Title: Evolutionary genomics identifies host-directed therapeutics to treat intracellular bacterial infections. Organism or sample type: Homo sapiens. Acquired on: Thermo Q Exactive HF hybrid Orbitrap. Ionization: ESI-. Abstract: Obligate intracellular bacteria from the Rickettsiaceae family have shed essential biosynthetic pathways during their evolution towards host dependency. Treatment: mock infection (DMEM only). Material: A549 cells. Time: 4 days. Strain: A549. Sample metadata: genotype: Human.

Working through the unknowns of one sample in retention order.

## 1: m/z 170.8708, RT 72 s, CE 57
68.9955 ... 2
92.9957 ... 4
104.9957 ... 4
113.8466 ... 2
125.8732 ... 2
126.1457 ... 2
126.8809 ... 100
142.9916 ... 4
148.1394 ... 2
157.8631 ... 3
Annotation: Reads as inorganic or metal-containing ion. Confidence 0.80.

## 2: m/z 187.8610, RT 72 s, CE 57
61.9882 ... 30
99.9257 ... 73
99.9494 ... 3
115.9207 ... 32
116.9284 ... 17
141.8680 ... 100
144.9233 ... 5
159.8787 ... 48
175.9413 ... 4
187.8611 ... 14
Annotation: Reads as inorganic or metal-containing ion. Confidence 0.80. The spectrum may be mixed.

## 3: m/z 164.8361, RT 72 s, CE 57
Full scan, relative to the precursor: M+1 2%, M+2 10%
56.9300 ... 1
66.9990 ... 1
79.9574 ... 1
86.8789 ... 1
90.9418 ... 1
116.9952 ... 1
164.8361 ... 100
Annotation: Reads as inorganic or metal-containing ion. Confidence 0.65.

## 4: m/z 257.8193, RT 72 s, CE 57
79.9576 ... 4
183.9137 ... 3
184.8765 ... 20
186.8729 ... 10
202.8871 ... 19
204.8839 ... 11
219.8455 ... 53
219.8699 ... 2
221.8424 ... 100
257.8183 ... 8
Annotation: Reads as inorganic or metal-containing ion. Confidence 0.80.

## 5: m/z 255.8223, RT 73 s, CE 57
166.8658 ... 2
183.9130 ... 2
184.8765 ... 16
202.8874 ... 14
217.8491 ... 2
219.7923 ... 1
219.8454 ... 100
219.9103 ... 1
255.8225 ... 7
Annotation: Reads as inorganic or metal-containing ion. Confidence 0.80.

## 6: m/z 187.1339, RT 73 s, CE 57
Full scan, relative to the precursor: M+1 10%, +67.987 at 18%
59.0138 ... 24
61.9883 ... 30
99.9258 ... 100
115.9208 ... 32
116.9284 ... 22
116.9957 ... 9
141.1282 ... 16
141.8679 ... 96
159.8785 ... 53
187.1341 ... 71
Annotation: Composition C10H19O3-; not identified further. This scan alone may not settle the call. Much of the strong signal is not assigned to this ion.

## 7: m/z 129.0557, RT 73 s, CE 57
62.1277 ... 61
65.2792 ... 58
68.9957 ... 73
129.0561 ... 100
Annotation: Best ion formula, uncertain: C6H9O3-. This scan alone may not settle the call. The spectrum may be mixed.

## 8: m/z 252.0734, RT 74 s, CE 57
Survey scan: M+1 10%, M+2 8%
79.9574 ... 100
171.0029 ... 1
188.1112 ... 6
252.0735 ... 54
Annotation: C9H18NO3S2-; most likely C9H19NO3S2 as [M-H]-. No structure assigned. Confidence 0.89.
Assigned peaks: 188.1112: C9H18NOS- (O2S lost); 252.0735: C9H18NO3S2- precursor
Ranked candidates for C9H19NO3S2 [M-H]-: 22% 3-(2-sulfosulfanylethylamino)propylcyclobutane, O=S(=O)(O)SCCNCCCC1CCC1; 6% (2-sulfosulfanylethylamino)methylcyclohexane, O=S(=O)(O)SCCNCC1CCCCC1; 6% (2-sulfosulfanylethylamino)cycloheptane, O=S(=O)(O)SCCNC1CCCCCC1; 4% 1-(2-sulfosulfanylethyl)azocane, O=S(=O)(O)SCCN1CCCCCCC1; 3% 1-(4-sulfosulfanylbutyl)piperidine, O=S(=O)(O)SCCCCN1CCCCC1; 59% none of these

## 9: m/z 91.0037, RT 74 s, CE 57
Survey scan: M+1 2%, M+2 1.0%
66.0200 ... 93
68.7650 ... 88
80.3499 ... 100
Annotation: Best ion formula, uncertain: C2H3O4-. This scan alone may not settle the call. Much of the strong signal is not assigned to this ion.

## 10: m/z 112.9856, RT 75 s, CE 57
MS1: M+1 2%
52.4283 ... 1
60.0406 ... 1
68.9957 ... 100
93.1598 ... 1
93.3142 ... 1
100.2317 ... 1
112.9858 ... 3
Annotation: [M-H]- of C2HF3O2, probably Trifluoroacetic acid, O=C(O)C(F)(F)F. Confidence 0.72.
Assigned peaks: 68.9957: CF3- (CO2 lost); 112.9858: C2F3O2- precursor
Ranked candidates for C2HF3O2 [M-H]-: 72% Trifluoroacetic acid, O=C(O)C(F)(F)F; 6% 2,2-difluoro-2-hydroxyacetyl fluoride, O=C(F)C(O)(F)F; 3% 3,3,4-trifluorodioxetane, FC1OOC1(F)F; 19% none of these

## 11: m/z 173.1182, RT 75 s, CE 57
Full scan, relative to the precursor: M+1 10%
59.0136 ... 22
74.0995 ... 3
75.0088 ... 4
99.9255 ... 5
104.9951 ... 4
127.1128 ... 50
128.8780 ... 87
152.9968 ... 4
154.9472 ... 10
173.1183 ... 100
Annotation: Composition C9H17O3-; not identified further.

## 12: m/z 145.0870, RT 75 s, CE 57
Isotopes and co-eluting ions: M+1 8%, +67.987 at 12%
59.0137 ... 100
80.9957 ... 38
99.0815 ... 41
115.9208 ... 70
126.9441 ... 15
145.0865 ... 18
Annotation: Best ion formula, uncertain: C7H13O3-. Confidence 0.82.
Assigned peaks: 59.0137: C2H3O2- (C5H10O lost); 99.0815: C6H11O- (CH2O2 lost); 145.0865: C7H13O3- precursor

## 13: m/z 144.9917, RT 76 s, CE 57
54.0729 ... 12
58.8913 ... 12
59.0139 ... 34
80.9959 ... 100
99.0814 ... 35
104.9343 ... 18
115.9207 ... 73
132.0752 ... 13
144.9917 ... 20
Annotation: Best ion formula, uncertain: C3HF4O2-. Much of the strong signal is not assigned to this ion. The spectrum may be mixed.

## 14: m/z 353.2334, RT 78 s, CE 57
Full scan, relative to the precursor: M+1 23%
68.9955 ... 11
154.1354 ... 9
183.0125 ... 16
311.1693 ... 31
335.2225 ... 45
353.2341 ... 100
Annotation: C20H33O5-; most likely C20H34O5 as [M-H]-. No structure assigned.

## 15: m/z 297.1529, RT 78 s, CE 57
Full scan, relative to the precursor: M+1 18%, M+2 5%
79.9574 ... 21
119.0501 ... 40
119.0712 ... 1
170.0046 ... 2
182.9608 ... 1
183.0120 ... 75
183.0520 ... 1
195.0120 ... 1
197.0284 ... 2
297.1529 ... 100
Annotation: [M-H]- of C16H26O3S; a weak lead is 4-decan-3-ylbenzenesulfonic acid, CCCCCCCC(CC)c1ccc(S(=O)(=O)O)cc1 or something close to it. Confidence 0.51.
Assigned peaks: 119.0501: C8H7O-; 183.0120: C8H7O3S-; 297.1529: C16H25O3S- precursor
Ranked candidates for C16H26O3S [M-H]-: 26% 4-decan-3-ylbenzenesulfonic acid, CCCCCCCC(CC)c1ccc(S(=O)(=O)O)cc1; 13% 4-decan-5-ylbenzenesulfonic acid, CCCCCC(CCCC)c1ccc(S(=O)(=O)O)cc1; 10% C10-LAS, CCCCCCC(CCC)c1ccc(S(=O)(=O)O)cc1; 9% 4-decan-2-ylbenzenesulfonic acid, CCCCCCCCC(C)c1ccc(S(=O)(=O)O)cc1; 42% none of these

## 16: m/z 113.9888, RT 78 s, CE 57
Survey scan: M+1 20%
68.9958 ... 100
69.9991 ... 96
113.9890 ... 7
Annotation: [M-H]- of C2HF3O2; best candidate, uncertain: Trifluoroacetic acid, O=C(O)C(F)(F)F. What was isolated is the M+1 isotope of that ion. Confidence 0.67.

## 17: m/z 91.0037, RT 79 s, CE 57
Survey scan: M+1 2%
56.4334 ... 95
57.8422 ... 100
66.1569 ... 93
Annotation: Best ion formula, uncertain: C2H3O4-. This scan alone may not settle the call. Much of the strong signal is not assigned to this ion.

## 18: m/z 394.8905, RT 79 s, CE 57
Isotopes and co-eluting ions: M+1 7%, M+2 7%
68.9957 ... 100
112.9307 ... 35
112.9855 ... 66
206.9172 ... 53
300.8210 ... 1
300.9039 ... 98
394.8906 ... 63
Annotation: Reads as inorganic or metal-containing ion. Confidence 0.80.

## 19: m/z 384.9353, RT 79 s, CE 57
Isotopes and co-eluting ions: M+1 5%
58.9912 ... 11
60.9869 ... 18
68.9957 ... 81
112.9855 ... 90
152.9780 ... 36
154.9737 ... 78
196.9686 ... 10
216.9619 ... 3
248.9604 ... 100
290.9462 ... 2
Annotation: Reads as inorganic or metal-containing ion. Confidence 0.80.

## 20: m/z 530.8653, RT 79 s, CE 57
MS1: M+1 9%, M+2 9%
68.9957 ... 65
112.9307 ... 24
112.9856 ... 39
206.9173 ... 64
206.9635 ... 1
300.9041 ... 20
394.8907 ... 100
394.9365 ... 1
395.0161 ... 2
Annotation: Reads as inorganic or metal-containing ion. Confidence 0.80.

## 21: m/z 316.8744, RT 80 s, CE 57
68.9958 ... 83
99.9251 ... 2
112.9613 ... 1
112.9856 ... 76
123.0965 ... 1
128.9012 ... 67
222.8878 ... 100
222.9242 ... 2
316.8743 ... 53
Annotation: Reads as inorganic or metal-containing ion. Confidence 0.80.

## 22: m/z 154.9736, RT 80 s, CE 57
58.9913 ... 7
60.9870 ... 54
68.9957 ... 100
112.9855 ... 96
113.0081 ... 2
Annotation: Reads as inorganic or metal-containing ion. This scan alone may not settle the call. Confidence 0.78.

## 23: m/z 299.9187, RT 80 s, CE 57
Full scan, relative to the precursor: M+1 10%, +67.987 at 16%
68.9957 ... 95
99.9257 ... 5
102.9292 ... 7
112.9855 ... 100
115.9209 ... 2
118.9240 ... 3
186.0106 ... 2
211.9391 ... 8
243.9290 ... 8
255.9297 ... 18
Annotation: Reads as inorganic or metal-containing ion. Confidence 0.80.

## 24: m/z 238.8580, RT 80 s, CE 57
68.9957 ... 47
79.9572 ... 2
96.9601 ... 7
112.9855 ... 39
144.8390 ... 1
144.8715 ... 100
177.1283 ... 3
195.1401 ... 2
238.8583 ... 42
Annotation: Reads as inorganic or metal-containing ion. Confidence 0.80.

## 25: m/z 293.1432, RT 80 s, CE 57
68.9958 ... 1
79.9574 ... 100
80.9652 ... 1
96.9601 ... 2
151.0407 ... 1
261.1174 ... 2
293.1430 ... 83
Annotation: C13H25O5S-; most likely C13H26O5S as [M-H]-. No structure assigned. Confidence 0.73.
Ranked candidates for C13H26O5S [M-H]-: 22% 1-methoxy-1-oxododecane-2-sulfonic acid, CCCCCCCCCCC(C(=O)OC)S(=O)(=O)O; 9% 12-methoxy-12-oxododecane-4-sulfonic acid, CCCC(CCCCCCCC(=O)OC)S(=O)(=O)O; 4% 12-methoxy-12-oxododecane-5-sulfonic acid, CCCCC(CCCCCCC(=O)OC)S(=O)(=O)O; 3% CCCCOC1OC(CS(=O)(=O)O)C(C)C(C)C1C; 62% none of these

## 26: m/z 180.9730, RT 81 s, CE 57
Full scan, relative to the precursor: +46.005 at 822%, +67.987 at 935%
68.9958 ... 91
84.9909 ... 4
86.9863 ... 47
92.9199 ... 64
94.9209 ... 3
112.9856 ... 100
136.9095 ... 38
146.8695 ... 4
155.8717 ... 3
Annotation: Reads as inorganic or metal-containing ion. Confidence 0.80.

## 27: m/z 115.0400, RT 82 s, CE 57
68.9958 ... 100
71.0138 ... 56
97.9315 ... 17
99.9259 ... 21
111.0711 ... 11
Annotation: C5H7O3-; most likely C5H8O3 as [M-H]-. No structure assigned. Much of the strong signal is not assigned to this ion. The spectrum may be mixed.

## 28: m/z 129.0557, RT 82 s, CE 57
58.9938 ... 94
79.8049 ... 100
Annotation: Composition C6H9O3-; not identified further. This scan alone may not settle the call. Much of the strong signal is not assigned to this ion. The spectrum may be mixed.

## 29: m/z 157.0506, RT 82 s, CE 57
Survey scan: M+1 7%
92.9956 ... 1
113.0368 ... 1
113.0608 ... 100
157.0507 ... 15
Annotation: C7H9O4-; most likely C7H10O4 as [M-H]-. No structure assigned. This scan alone may not settle the call. Confidence 0.84.
Assigned peaks: 113.0608: C6H9O2- (CO2 lost); 157.0507: C7H9O4- precursor

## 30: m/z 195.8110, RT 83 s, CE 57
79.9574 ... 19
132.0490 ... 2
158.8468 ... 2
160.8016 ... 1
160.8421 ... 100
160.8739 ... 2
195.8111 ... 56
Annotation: Reads as inorganic or metal-containing ion. This scan alone may not settle the call. Confidence 0.78.

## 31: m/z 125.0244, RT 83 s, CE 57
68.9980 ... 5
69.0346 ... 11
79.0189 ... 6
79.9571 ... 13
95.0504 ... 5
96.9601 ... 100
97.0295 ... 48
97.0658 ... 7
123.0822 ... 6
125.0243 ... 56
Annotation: Composition C6H5O3-; not identified further. The spectrum may be mixed.

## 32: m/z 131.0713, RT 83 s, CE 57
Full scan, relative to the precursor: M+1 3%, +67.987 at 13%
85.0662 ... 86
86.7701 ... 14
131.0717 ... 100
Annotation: Composition C6H11O3-; not identified further. This scan alone may not settle the call. Confidence 0.97.
Assigned peaks: 85.0662: C5H9O- (CH2O2 lost); 131.0717: C6H11O3- precursor

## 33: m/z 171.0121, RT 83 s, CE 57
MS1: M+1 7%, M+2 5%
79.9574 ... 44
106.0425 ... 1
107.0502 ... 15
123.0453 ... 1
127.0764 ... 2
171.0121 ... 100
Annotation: [M-H]- of C7H8O3S, probably p-Toluenesulfonic acid, Cc1ccc(S(=O)(=O)O)cc1. Confidence 0.88.
Assigned peaks: 107.0502: C7H7O- (O2S lost); 171.0121: C7H7O3S- precursor
Ranked candidates for C7H8O3S [M-H]-: 88% p-Toluenesulfonic acid, Cc1ccc(S(=O)(=O)O)cc1; 5% 2-Methylbenzenesulfonic acid, Cc1ccccc1S(=O)(=O)O; 7% none of these

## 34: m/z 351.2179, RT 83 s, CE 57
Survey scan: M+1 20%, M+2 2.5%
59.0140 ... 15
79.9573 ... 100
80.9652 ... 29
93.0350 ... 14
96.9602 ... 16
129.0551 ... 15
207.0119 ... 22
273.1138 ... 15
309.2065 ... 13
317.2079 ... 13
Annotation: Composition C20H31O5-; not identified further. This scan alone may not settle the call. Much of the strong signal is not assigned to this ion.
